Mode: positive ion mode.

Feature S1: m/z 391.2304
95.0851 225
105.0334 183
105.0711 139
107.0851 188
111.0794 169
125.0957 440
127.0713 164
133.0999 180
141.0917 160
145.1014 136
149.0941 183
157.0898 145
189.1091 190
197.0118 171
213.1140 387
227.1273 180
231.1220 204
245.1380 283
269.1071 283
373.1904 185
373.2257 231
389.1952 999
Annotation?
Ion formula C20H33F2O5+; adduct and structure open. A better scan would help confirm this. Observed at 4.5 min.

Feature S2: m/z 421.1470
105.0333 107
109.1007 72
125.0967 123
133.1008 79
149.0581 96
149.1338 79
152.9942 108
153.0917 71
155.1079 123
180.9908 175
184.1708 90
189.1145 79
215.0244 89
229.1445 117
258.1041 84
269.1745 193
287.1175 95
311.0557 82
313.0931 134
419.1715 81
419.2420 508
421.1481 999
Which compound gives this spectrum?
Ion formula probably C19H26NaO9+. A better scan would help confirm this. Observed at 4.5 min.

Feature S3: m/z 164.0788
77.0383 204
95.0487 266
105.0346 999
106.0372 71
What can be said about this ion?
Ion formula C10H11O2+; adduct and structure open. The selected precursor is its M+1 isotope peak. Observed at 4.6 min.

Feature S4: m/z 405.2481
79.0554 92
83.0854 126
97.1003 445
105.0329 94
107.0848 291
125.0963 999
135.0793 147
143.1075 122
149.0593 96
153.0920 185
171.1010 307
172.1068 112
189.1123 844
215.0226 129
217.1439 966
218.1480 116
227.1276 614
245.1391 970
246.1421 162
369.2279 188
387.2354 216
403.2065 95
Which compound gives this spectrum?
Ion formula probably C20H37O8+. Observed at 4.7 min.
Peak assignments: 83.0854 = C6H11+; 97.1003 = C7H13+; 105.0329 = C7H5O+; 107.0848 = C8H11+; 125.0963 = C8H13O+; 143.1075 = C8H15O2+; 149.0593 = C9H9O2+; 171.1010 = C9H15O3+; 189.1123 = C9H17O4+; 217.1439 = C11H21O4+ loss of C9H16O4; 227.1276 = C12H19O4+ loss of C8H18O4; 245.1391 = C12H21O5+ loss of C8H16O3; 369.2279 = C20H33O6+ loss of 2 H2O

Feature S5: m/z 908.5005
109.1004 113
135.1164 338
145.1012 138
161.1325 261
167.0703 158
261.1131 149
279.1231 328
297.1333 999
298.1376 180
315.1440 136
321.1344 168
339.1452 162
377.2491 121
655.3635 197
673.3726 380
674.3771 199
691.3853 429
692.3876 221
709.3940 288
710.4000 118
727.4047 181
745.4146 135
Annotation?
C47H74NO16+; most likely C47H73NO16 as [M+H]+. No structure assigned. (p = 0.96). Observed at 4.7 min.
Candidates, with the chance of each: Nystatin, CC1C=CC=CCCC=CC=CC=CC=CC(OC2OC(C)C(O)C(N)C2O)CC2OC(O)(CC(O)C(O)CCC(O)CC(O)CC(O)CC(=O)OC(C)C(C)C1O)CC(O)C2C(=O)O as [M+H-H2O]+ 14%; CC1C=CC=CC=CC=CC=CC=CC=CC(OC2OC(C)C(O)C(N)C2O)CC2OC(O)(CC(O)CC(O)C(O)CCC(O)CC(O)CC(=O)OC(C)C(C)C1)CC(O)C2C(=O)O as [M+H]+ 12%; CC1C=CC=CCCC=CC=CC=CC=CC(OC2OC(C)C(O)C(N)C2O)CC2OC(O)(CC(O)CC(O)C=CCC(O)CC(O)CC(=O)OC(C)C(C)C1O)CC(O)C2C(=O)O as [M+H]+ 6%; CC1C=CC=CC=CC=CC=CC=CC=CC(OC2OC(C)C(O)C(N)C2O)CC2OC(O)(CCC2C(=O)O)CC(O)CC(O)C(O)CCC(O)CC(O)CC(=O)OC(C)C(C)C1O as [M+H]+ 5%; CC1C=CC=CC=CC=CC=CC=CC=CC(OC2OC(C)C(O)C(N)C2O)CC2OC(O)(CC(O)CC(O)C(O)CCC(O)CC(O)CC(=O)OC(C)C(C)C1O)CC(O)C2C=O as [M+H]+ 3%; not listed 60%
Peak assignments: 109.1004 = C8H13+; 135.1164 = C10H15+; 145.1012 = C11H13+; 161.1325 = C12H17+; 167.0703 = C9H11O3+; 279.1231 = C15H19O5+; 297.1333 = C15H21O6+; 315.1440 = C15H23O7+; 321.1344 = C17H21O6+; 339.1452 = C20H21NO4+•; 692.3876 = C33H58NO14+; 727.4047 = C41H59O11+ loss of C6H15NO5; 745.4146 = C41H61O12+ loss of C6H13NO4

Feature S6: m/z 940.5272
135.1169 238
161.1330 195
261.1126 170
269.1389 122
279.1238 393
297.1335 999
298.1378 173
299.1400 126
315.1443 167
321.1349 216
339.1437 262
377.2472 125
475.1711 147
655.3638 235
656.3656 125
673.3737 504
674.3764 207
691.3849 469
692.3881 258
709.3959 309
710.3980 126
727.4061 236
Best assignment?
[M+H]+ of C48H77NO17; a weak lead is COC1CC2(O)CC(O)C(O)CCC(O)CC(O)CC(O)CC(=O)OC(C)C(C)C(O)C(C)C=CC=CCCC=CC=CC=CC=CC(OC3OC(C)C(O)C(N)C3O)CC(O2)C1C(=O)O or something close to it. (p = 0.52). Observed at 4.8 min.
Peak assignments: 135.1169 = C10H15+; 161.1330 = C12H17+; 261.1126 = C15H17O4+; 269.1389 = C14H21O5+; 297.1335 = C15H21O6+; 315.1443 = C15H23O7+; 321.1349 = C20H19NO3+•; 339.1437 = C17H23O7+; 377.2472 = C26H33O2+; 656.3656 = C33H54NO12+

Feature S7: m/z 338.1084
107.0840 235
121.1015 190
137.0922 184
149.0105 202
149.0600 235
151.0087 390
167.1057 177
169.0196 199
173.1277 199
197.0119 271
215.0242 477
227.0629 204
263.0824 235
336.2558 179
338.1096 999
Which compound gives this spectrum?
Ion formula probably C18H18NaO5+. The selected precursor is its M+1 isotope peak. Observed at 4.9 min.

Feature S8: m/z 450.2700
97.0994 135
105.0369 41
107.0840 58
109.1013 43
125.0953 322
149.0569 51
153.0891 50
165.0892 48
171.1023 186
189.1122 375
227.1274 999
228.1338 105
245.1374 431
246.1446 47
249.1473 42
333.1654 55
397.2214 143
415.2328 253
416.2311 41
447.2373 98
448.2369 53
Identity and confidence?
Ion formula probably C21H40NO9+. Observed at 4.9 min.
Peak assignments: 109.1013 = C8H13+; 125.0953 = C8H13O+; 171.1023 = C9H15O3+; 189.1122 = C9H17O4+; 227.1274 = C12H19O4+; 245.1374 = C12H21O5+; 397.2214 = C21H33O7+ loss of 2 H2O + NH3; 415.2328 = C21H35O8+ loss of H2O + NH3

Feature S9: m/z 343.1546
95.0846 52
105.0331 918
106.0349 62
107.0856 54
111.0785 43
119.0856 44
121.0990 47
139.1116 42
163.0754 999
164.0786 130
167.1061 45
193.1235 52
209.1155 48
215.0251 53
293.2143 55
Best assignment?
[M+H]+ of C20H22O5; best candidate, uncertain: Di(propylene glycol) dibenzoate, CC(COCC(C)OC(=O)c1ccccc1)OC(=O)c1ccccc1. (p = 0.58). Observed at 4.9 min.
Candidates for C20H22O5 [M+H]+, with the chance of each: Di(propylene glycol) dibenzoate, CC(COCC(C)OC(=O)c1ccccc1)OC(=O)c1ccccc1 58%; 2-(2-benzoyloxypropoxy)propyl benzoate, CC(COC(=O)c1ccccc1)OCC(C)OC(=O)c1ccccc1 11%; 3-(3-benzoyloxypropoxy)propyl benzoate, O=C(OCCCOCCCOC(=O)c1ccccc1)c1ccccc1 10%; 2-(1-benzoyloxypropan-2-yloxy)propyl benzoate, CC(COC(=O)c1ccccc1)OC(C)COC(=O)c1ccccc1 9%; not listed 12%
Peak assignments: 95.0846 = C7H11+; 105.0331 = C7H5O+; 107.0856 = C8H11+; 119.0856 = C9H11+; 139.1116 = C9H15O+; 163.0754 = C10H11O2+ loss of C10H12O3; 167.1061 = C10H15O2+ loss of C10H8O3

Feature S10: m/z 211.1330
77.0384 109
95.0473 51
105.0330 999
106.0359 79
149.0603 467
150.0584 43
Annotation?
C12H19O3+; most likely C12H18O3 as [M+H]+. No structure assigned. (p = 0.84). Observed at 4.9 min.
Peak assignments: 77.0384 = C6H5+ loss of C6H14O3; 105.0330 = C7H5O+ loss of C5H14O2; 149.0603 = C9H9O2+ loss of C3H10O

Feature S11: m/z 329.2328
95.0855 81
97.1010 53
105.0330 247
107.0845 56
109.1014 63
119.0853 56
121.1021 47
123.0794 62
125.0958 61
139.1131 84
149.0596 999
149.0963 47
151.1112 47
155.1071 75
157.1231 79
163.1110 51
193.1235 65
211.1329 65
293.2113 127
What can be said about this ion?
A weak lead: FA 18:2;O3, C18H32O5, [M+H]+. (p = 0.58). Observed at 5.0 min.
Peak assignments: 95.0855 = C7H11+; 97.1010 = C7H13+; 105.0330 = C7H5O+; 107.0845 = C8H11+; 109.1014 = C8H13+; 119.0853 = C9H11+; 123.0794 = C8H11O+; 125.0958 = C8H13O+; 149.0596 = C9H9O2+ loss of C9H24O3; 149.0963 = C10H13O+ loss of C8H20O4; 151.1112 = C10H15O+ loss of C8H18O4; 155.1071 = C9H15O2+ loss of C9H18O3; 157.1231 = C9H17O2+ loss of C9H16O3; 163.1110 = C11H15O+ loss of C7H18O4; 211.1329 = C12H19O3+ loss of C6H14O2; 293.2113 = C18H29O3+ loss of 2 H2O

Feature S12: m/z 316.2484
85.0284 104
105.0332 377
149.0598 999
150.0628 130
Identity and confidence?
Ion formula probably C17H34NO4+. (p = 0.69). Observed at 5.0 min.
Peak assignments: 85.0284 = C4H5O2+; 105.0332 = C7H5O+; 149.0598 = C9H9O2+ loss of C8H25NO2

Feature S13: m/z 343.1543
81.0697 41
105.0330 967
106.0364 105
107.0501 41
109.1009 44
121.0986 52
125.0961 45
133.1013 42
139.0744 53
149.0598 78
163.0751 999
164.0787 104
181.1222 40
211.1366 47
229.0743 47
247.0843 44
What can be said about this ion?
C20H23O5+; most likely C20H22O5 as [M+H]+. No structure assigned. (p = 0.80). Observed at 5.0 min.
Candidates for C20H22O5 [M+H]+, with the chance of each: Di(propylene glycol) dibenzoate, CC(COCC(C)OC(=O)c1ccccc1)OC(=O)c1ccccc1 30%; 2-(2-benzoyloxypropoxy)propyl benzoate, CC(COC(=O)c1ccccc1)OCC(C)OC(=O)c1ccccc1 16%; 3-(3-benzoyloxypropoxy)propyl benzoate, O=C(OCCCOCCCOC(=O)c1ccccc1)c1ccccc1 12%; 2-(1-benzoyloxypropan-2-yloxy)propyl benzoate, CC(COC(=O)c1ccccc1)OC(C)COC(=O)c1ccccc1 8%; not listed 34%
Peak assignments: 81.0697 = C6H9+; 105.0330 = C7H5O+; 109.1009 = C8H13+; 125.0961 = C8H13O+; 133.1013 = C10H13+; 139.0744 = C8H11O2+; 149.0598 = C9H9O2+ loss of C11H14O3; 163.0751 = C10H11O2+ loss of C10H12O3; 181.1222 = C11H17O2+ loss of C9H6O3

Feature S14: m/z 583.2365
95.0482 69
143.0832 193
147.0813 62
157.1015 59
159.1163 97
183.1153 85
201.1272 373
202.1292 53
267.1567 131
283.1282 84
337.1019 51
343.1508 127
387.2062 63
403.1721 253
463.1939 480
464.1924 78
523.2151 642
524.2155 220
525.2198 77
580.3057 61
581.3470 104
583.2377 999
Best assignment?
Ion formula probably C26H40NaO13+. (p = 0.58). Observed at 5.0 min.
Peak assignments: 95.0482 = C6H7O+; 147.0813 = C10H11O+; 157.1015 = C12H13+; 159.1163 = C12H15+; 201.1272 = C14H17O+; 267.1567 = C13H24NaO4+; 343.1508 = C18H24NaO5+; 403.1721 = C20H28NaO7+ loss of C6H12O6; 523.2151 = C24H36NaO11+ loss of C2H4O2; 583.2377 = C26H40NaO13+ (precursor)

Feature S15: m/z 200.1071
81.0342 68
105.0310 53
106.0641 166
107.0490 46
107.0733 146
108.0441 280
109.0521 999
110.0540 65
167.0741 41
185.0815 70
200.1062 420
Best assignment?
[M+H]+ of C13H13NO; a weak lead is 3-(4-methylanilino)phenol, Cc1ccc(Nc2cccc(O)c2)cc1 or something close to it. Likely class: Benzene and substituted derivatives. (p = 0.50). Observed at 5.1 min.
Peak assignments: 81.0342 = C5H5O+ loss of C8H9N; 106.0641 = C7H8N+ loss of C6H6O; 107.0490 = C7H7O+ loss of C6H7N; 107.0733 = C7H9N+•; 108.0441 = C6H6NO+ loss of C7H8; 109.0521 = C6H7NO+•; 200.1062 = C13H14NO+ (precursor)

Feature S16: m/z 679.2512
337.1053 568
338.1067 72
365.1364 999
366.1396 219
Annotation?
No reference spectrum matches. Candidate ion formulas, none certain: C36H43N2O7S2+ 0.12. Observed at 5.2 min.

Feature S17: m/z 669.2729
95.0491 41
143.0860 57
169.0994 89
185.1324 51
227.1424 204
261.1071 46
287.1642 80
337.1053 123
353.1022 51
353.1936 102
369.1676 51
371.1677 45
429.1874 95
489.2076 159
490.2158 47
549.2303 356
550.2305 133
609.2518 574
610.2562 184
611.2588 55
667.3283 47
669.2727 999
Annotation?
Ion formula probably C30H46NaO15+. (p = 0.69). Observed at 5.3 min.
Peak assignments: 95.0491 = C6H7O+; 143.0860 = C11H11+; 185.1324 = C14H17+; 227.1424 = C16H19O+; 287.1642 = C18H23O3+; 353.1022 = C20H17O6+; 353.1936 = C17H30NaO6+; 369.1676 = C20H26NaO5+; 371.1677 = C16H28NaO8+; 429.1874 = C22H30NaO7+; 489.2076 = C24H34NaO9+ loss of C6H12O6; 609.2518 = C28H42NaO13+ loss of C2H4O2; 669.2727 = C30H46NaO15+ (precursor)

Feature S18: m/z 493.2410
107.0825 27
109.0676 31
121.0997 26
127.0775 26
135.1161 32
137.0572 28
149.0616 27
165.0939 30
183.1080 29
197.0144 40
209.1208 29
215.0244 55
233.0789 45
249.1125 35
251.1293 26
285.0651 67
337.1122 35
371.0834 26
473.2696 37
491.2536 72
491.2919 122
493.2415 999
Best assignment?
Ion formula probably C24H38NaO9+. A better scan would help confirm this. Observed at 5.3 min.

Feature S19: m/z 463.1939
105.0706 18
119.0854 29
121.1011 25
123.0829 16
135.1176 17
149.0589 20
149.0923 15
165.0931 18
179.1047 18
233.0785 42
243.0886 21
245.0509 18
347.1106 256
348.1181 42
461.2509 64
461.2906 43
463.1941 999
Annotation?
Ion formula probably C22H32NaO9+. (p = 0.80). Observed at 5.4 min.
Peak assignments: 105.0706 = C8H9+; 119.0854 = C9H11+; 121.1011 = C9H13+; 135.1176 = C10H15+; 149.0589 = C9H9O2+; 179.1047 = C9H16NaO2+; 233.0785 = C11H14NaO4+; 347.1106 = C16H20NaO7+ loss of C6H12O2; 348.1181 = C16H21NaO7+•; 463.1941 = C22H32NaO9+ (precursor)

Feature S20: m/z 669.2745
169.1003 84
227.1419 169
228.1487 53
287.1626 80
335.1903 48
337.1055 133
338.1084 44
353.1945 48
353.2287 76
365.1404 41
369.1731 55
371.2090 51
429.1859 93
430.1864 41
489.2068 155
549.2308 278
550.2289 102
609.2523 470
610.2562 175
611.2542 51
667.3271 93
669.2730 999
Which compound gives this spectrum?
Ion formula probably C30H46NaO15+. (p = 0.69). Observed at 5.4 min.
Peak assignments: 169.1003 = C13H13+; 227.1419 = C16H19O+; 228.1487 = C14H21NaO+•; 287.1626 = C16H24NaO3+; 353.2287 = C18H34NaO5+; 365.1404 = C13H26NaO10+; 609.2523 = C28H42NaO13+ loss of C2H4O2; 669.2730 = C30H46NaO15+ (precursor)

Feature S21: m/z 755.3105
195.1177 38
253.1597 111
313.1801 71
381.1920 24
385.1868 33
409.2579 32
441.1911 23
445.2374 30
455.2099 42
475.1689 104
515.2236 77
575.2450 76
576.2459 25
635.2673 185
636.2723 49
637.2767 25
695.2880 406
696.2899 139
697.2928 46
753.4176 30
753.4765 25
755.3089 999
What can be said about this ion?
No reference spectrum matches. Formula: undetermined. Losses from the precursor: C2H4O2 to 695.2880, C6H12O6 to 575.2450. Observed at 5.5 min.

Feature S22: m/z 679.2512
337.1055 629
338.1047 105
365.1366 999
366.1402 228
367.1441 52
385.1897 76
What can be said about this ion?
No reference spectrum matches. Candidate ion formulas, none certain: C35H39N2O12+ 0.08. Observed at 5.6 min.

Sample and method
Organism: Homo sapiens
Mass spectrometer: maXis
Preparation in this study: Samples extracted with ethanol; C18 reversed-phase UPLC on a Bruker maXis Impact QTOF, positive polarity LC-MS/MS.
Material: feces
Clinical group: healthy late preterm infant
Method: C18 RP-UPLC maXis Impact positive mode
